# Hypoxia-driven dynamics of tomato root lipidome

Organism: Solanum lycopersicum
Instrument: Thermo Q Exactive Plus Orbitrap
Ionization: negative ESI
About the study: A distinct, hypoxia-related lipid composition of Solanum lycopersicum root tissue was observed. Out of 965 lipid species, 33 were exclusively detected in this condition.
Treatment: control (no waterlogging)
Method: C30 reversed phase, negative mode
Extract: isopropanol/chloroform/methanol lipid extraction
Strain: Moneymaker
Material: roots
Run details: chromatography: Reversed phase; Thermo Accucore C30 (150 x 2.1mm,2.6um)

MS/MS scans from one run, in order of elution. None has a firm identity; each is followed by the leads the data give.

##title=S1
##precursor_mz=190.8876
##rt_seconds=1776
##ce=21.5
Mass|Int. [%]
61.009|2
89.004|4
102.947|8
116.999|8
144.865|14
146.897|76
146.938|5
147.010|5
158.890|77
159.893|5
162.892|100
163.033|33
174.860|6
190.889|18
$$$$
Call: Reads as inorganic or metal-containing ion. The spectrum may be mixed.

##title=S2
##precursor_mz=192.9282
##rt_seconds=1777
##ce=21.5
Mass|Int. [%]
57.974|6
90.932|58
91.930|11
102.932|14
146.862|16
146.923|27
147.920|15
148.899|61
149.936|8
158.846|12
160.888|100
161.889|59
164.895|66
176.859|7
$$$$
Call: Reads as inorganic or metal-containing ion. The spectrum may be mixed.

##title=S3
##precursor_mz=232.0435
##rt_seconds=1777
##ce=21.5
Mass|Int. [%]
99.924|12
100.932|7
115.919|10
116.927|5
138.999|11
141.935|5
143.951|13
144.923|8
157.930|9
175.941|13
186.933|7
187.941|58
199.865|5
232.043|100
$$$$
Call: Reads as inorganic or metal-containing ion. The spectrum may be mixed.

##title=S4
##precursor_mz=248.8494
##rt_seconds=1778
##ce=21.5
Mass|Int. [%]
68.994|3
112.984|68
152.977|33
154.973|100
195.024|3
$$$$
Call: Reads as inorganic or metal-containing ion. The spectrum may be mixed.

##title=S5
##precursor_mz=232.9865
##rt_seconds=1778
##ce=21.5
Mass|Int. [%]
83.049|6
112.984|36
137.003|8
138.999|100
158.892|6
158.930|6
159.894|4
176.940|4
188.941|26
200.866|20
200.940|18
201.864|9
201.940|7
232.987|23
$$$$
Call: Reads as inorganic or metal-containing ion. The spectrum may be mixed.

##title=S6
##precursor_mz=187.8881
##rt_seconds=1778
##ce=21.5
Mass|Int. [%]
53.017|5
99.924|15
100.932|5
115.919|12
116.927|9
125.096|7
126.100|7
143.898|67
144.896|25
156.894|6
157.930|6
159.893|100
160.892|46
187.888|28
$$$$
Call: Reads as inorganic or metal-containing ion.

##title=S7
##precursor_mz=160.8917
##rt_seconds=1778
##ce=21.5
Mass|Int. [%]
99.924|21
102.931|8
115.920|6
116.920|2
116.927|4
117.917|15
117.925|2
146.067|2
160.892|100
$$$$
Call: Reads as inorganic or metal-containing ion. The spectrum may be mixed.

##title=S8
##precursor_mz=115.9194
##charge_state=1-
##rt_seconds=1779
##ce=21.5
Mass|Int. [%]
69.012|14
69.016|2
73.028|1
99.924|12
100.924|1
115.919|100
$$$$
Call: Reads as inorganic or metal-containing ion. A better scan would help confirm this.
